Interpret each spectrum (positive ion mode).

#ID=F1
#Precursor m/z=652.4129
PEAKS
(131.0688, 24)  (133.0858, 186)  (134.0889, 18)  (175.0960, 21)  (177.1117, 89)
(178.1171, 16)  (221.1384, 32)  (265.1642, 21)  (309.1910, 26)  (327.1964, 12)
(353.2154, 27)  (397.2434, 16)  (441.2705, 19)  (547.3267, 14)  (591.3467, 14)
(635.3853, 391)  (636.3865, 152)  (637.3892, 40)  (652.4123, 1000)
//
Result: Mass differences fit NH3 to 635.3853. Assigned ions: 635.3853 C28H59O15+, 133.0858 C6H13O3+. Likely HO-PEG14-OH, OCCOCCOCCOCCOCCOCCOCCOCCOCCOCCOCCOCCOCCOCCO (C28H58O15, [M+NH4]+). Confidence 0.81. Retention 224 s.
Ranked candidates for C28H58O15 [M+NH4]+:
  HO-PEG14-OH, OCCOCCOCCOCCOCCOCCOCCOCCOCCOCCOCCOCCOCCOCCO (0.81)
  none of these (0.19)

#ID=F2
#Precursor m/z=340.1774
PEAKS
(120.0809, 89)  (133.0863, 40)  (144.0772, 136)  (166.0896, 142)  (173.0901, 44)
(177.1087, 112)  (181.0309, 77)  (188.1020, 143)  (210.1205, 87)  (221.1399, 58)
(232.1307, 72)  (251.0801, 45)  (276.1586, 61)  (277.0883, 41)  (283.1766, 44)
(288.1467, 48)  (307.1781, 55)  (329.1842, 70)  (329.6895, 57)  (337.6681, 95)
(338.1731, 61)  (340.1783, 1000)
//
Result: By mass alone: 133.0863 C6H13O3+, 120.0809 C8H10N+. Retention 224 s.

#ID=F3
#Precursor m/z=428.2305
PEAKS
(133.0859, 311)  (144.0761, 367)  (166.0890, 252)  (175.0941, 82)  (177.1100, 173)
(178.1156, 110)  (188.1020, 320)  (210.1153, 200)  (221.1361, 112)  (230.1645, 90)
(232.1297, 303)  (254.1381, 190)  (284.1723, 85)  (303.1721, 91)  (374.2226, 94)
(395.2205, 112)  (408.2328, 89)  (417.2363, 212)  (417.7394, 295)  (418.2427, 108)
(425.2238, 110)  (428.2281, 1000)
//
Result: By mass alone: 144.0761 C5H10N3O2+, 133.0859 C6H13O3+. Retention 236 s.

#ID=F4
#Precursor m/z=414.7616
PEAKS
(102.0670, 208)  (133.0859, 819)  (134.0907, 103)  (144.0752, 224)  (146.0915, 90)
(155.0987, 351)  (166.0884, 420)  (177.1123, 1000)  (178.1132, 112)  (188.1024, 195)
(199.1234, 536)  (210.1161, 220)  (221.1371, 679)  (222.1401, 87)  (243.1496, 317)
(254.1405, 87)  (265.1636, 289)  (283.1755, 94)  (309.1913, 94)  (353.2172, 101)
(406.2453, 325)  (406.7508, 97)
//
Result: By mass alone: 146.0915 C5H12N3O2+, 133.0859 C6H13O3+. Retention 235 s.

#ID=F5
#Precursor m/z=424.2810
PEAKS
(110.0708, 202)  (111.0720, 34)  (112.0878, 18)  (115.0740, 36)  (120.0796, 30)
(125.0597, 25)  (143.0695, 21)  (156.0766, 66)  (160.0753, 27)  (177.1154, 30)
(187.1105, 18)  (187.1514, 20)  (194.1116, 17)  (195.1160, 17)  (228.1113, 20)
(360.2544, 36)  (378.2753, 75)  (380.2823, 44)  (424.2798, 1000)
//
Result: Mass differences fit CH2O2 to 378.2753. Peaks explained: 378.2753 C21H36N3O3+, 156.0766 C6H10N3O2+, 120.0796 C8H10N+, 110.0708 C5H8N3+. Ion formula probably C22H38N3O5+. Confidence 0.69. Retention 255 s.
Ranked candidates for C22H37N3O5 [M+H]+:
  O=C(O)CCCCCCCCCCCCCCC(=O)NC(Cc1cnc[nH]1)C(=O)O (in silico) (0.17)
  none of these (0.83)

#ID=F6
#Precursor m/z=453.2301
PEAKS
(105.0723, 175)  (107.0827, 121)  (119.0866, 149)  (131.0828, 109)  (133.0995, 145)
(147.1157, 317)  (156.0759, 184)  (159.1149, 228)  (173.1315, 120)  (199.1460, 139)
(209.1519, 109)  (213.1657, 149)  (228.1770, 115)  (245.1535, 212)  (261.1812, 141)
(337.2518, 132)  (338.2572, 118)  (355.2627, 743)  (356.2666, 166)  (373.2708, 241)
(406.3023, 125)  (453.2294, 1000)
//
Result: Mass differences fit SO3 to 373.2708. Ion formula probably C24H37O6S+. Retention 275 s.

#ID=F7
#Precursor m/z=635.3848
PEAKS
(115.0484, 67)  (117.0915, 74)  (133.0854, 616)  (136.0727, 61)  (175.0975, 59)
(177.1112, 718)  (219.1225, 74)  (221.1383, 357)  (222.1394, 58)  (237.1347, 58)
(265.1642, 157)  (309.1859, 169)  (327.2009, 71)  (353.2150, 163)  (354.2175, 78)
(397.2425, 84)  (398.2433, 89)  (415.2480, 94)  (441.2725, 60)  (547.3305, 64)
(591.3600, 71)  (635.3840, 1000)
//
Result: Fragments: 177.1112 C8H17O4+, 133.0854 C6H13O3+. Likely HO-PEG14-OH, OCCOCCOCCOCCOCCOCCOCCOCCOCCOCCOCCOCCOCCOCCO (C28H58O15, [M+H]+). Confidence 0.84. Retention 224 s.
Ranked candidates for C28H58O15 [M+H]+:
  HO-PEG14-OH, OCCOCCOCCOCCOCCOCCOCCOCCOCCOCCOCCOCCOCCOCCO (0.84)
  none of these (0.16)

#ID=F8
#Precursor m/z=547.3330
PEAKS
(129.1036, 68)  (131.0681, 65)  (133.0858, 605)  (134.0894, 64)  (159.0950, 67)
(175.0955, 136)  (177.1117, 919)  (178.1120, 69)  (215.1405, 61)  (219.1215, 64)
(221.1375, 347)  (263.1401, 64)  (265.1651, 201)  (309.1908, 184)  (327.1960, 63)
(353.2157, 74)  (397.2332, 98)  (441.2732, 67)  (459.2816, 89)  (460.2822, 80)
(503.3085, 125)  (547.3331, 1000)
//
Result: Fragment formulas: 309.1908 C14H29O7+, 265.1651 C12H25O6+, 221.1375 C10H21O5+, 177.1117 C8H17O4+, 175.0955 C8H15O4+, 133.0858 C6H13O3+. [M+H]+ of C24H50O13; best candidate, uncertain: dodecaethylene glycol, OCCOCCOCCOCCOCCOCCOCCOCCOCCOCCOCCOCCO. Class: Organooxygen compounds. Confidence 0.65. Retention 217 s.
Ranked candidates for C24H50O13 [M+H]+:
  dodecaethylene glycol, OCCOCCOCCOCCOCCOCCOCCOCCOCCOCCOCCOCCO (0.65)
  none of these (0.35)

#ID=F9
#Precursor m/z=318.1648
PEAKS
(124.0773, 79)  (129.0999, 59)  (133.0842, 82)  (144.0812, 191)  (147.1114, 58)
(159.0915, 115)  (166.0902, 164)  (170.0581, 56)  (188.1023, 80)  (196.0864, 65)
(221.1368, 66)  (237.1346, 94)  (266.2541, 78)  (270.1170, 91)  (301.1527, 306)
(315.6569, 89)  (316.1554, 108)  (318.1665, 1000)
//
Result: Ion formula probably C13H24N3O6+. This spectrum alone may not be enough to confirm it. Retention 221 s.

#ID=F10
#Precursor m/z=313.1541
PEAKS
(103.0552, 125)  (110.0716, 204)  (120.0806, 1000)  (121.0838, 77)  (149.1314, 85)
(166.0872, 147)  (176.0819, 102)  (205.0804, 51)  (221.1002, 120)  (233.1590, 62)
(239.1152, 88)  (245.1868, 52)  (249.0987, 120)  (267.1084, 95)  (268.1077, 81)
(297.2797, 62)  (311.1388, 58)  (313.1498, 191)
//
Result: Fragments: 149.1314 C11H17+, 120.0806 C8H10N+. Likely Phe-Phe, NC(Cc1ccccc1)C(=O)NC(Cc1ccccc1)C(=O)O or a close isomer (C18H20N2O3, [M+H]+). Confidence 0.83. Retention 218 s.
Ranked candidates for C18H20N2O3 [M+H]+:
  Phe-Phe, NC(Cc1ccccc1)C(=O)NC(Cc1ccccc1)C(=O)O (0.83)
  none of these (0.17)

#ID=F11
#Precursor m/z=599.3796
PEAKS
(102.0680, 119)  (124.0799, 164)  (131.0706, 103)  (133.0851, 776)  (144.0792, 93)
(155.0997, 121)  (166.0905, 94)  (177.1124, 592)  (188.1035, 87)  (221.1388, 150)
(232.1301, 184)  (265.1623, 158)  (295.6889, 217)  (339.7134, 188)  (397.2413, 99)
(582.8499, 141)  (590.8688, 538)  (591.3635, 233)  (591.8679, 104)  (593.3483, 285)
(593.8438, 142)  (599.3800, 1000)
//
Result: By mass alone: 131.0706 C6H11O3+. Retention 250 s.

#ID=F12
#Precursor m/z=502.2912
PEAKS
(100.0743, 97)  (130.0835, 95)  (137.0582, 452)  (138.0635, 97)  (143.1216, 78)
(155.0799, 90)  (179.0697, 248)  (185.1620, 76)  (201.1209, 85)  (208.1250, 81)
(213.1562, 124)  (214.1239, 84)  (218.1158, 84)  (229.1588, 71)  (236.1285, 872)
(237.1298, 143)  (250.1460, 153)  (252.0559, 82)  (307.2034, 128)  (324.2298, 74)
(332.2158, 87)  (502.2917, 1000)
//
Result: Peaks explained: 236.1285 C13H18NO3+, 179.0697 C10H11O3+. Ion formula probably C27H40N3O6+. Confidence 0.54. Retention 218 s.

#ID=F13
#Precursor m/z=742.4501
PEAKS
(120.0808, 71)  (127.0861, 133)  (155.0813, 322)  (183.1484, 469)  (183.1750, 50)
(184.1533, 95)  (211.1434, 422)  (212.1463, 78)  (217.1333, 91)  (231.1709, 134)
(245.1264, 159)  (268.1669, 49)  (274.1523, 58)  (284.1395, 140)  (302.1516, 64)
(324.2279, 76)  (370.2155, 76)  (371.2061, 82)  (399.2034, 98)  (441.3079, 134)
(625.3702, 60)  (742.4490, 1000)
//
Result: Peaks explained: 211.1434 C11H19N2O2+, 183.1484 C10H19N2O+, 155.0813 C7H11N2O2+. [M+H]+ of C38H59N7O8; a weak lead is CCC(C)C(NC(=O)C(NC(=O)C1CCCN1C(=O)C(Cc1ccccc1)NC(=O)C1CCCN1C(=O)CN)C(C)CC)C(=O)NC(C(=O)O)C(C)C or something close to it. Class: Polypeptides. Confidence 0.52. Retention 263 s.
Ranked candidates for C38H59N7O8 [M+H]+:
  CCC(C)C(NC(=O)C(NC(=O)C1CCCN1C(=O)C(Cc1ccccc1)NC(=O)C1CCCN1C(=O)CN)C(C)CC)C(=O)NC(C(=O)O)C(C)C (0.42)
  CCC(C)C(NC(=O)C1CCCN1C(=O)C(Cc1ccccc1)NC(=O)C1CCCN1C(=O)CN)C(=O)NC(CC(C)C)C(=O)NC(C(=O)O)C(C)C (0.12)
  none of these (0.46)

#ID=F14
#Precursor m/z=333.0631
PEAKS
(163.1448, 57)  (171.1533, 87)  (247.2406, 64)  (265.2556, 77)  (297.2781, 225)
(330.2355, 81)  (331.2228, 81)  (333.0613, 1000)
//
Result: The ion is C12H14N4NaO4S+. Another ion of the same compound would help confirm this. Retention 256 s.

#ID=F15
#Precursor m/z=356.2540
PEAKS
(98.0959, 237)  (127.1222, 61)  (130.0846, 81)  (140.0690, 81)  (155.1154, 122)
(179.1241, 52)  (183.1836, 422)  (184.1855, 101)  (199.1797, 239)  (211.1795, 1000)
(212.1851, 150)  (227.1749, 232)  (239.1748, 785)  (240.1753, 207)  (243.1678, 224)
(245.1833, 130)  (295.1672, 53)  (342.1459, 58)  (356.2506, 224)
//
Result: Main product ions: 239.1748 C13H23N2O2+, 227.1749 C12H23N2O2+, 211.1795 C12H23N2O+, 199.1797 C11H23N2O+, 127.1222 C7H15N2+, 98.0959 C6H12N+. Ion C18H34N3O4+, likely [M+H]+ of C18H33N3O4; structure open. Confidence 0.77. Retention 234 s.

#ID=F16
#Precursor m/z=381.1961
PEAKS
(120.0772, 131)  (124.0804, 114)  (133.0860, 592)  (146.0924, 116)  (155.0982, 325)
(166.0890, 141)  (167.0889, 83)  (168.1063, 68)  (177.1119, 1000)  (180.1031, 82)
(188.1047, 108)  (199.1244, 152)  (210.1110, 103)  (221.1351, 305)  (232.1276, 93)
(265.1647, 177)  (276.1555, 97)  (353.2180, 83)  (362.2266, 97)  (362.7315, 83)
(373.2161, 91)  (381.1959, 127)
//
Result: By mass alone: 133.0860 C6H13O3+. Retention 232 s.

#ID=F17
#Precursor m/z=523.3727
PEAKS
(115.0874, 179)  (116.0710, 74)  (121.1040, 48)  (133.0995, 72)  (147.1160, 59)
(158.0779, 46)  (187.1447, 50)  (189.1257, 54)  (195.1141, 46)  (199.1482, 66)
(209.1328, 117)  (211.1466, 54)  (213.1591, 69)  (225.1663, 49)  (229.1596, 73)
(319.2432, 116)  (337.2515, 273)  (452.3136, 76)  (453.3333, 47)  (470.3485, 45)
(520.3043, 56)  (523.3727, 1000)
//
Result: Assigned ions: 452.3136 C29H42NO3+, 229.1596 C16H21O+, 213.1591 C11H21N2O2+, 209.1328 C16H17+, 199.1482 C15H19+, 116.0710 C5H10NO2+. Ion C29H51N2O6+, likely [M+H]+ of C29H50N2O6; structure open. Retention 265 s.

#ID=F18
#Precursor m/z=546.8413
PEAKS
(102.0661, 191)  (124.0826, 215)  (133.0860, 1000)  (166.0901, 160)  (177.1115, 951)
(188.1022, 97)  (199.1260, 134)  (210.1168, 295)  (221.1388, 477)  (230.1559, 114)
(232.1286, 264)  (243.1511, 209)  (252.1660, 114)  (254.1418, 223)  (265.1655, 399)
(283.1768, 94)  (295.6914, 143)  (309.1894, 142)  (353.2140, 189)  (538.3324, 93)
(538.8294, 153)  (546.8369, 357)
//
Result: By mass alone: 133.0860 C6H13O3+. Retention 246 s.

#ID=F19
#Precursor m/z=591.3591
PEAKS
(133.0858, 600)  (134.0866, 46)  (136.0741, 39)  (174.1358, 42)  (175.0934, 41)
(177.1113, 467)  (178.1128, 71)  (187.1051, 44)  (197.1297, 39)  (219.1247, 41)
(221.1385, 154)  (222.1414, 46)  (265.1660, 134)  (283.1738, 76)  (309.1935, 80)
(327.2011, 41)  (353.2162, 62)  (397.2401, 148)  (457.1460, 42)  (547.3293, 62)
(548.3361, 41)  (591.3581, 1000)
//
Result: Main product ions: 177.1113 C8H17O4+, 133.0858 C6H13O3+. [M+H]+ of C26H54O14; best candidate, uncertain: HO-PEG13-OH, OCCOCCOCCOCCOCCOCCOCCOCCOCCOCCOCCOCCOCCO. Class: Organooxygen compounds. Confidence 0.57. Retention 221 s.
Ranked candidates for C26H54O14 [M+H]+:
  HO-PEG13-OH, OCCOCCOCCOCCOCCOCCOCCOCCOCCOCCOCCOCCOCCO (0.57)
  none of these (0.43)

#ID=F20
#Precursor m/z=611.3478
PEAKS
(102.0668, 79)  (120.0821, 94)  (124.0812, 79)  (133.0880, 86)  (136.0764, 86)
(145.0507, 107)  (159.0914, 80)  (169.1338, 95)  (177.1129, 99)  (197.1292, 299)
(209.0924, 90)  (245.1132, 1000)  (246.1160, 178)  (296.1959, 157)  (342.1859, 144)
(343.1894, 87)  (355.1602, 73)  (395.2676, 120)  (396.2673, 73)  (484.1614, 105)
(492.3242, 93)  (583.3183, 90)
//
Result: By mass alone: 169.1338 C9H17N2O+, 159.0914 C10H11N2+. Retention 258 s.

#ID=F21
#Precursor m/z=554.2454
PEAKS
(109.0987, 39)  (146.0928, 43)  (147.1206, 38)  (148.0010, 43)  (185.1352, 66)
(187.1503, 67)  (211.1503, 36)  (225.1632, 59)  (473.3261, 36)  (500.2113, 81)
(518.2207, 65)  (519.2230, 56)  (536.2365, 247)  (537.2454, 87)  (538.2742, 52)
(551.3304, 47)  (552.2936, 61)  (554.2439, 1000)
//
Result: Mass differences fit 2 H2O to 518.2207, 3 H2O to 500.2113. Retention 272 s.

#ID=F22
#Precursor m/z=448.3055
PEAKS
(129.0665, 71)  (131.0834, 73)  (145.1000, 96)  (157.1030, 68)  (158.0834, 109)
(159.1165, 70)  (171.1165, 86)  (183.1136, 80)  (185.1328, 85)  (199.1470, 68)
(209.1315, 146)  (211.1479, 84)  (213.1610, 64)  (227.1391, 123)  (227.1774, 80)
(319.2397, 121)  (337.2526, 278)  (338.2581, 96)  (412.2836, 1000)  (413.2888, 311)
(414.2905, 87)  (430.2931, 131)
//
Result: Mass differences fit H2O to 430.2931, 2 H2O to 412.2836. Fragment formulas: 412.2836 C26H38NO3+, 337.2526 C24H33O+, 209.1315 C16H17+. [M+H-H2O]+ of C26H43NO6; best candidate, uncertain: glycocholic acid, CC(CCC(=O)NCC(=O)O)C1CCC2C3C(O)CC4CC(O)CCC4(C)C3CC(O)C12C. Class: Steroids and steroid derivatives. Confidence 0.61. Retention 268 s.
Ranked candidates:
  glycocholic acid, CC(CCC(=O)NCC(=O)O)C1CCC2C3C(O)CC4CC(O)CCC4(C)C3CC(O)C12C as [M+H-H2O]+ (0.61)
  7-oxo-glycolithocholate, CC(CCC(=O)NCC(=O)O)C1CCC2C3C(=O)CC4CC(O)CCC4(C)C3CCC12C as [M+H]+ (0.07)
  none of these (0.32)

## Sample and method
Source: Homo sapiens
Instrument: maXis
Study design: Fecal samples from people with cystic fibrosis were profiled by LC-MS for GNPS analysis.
Clinical group: cystic fibrosis
Material: feces
Project: CF Fecal study
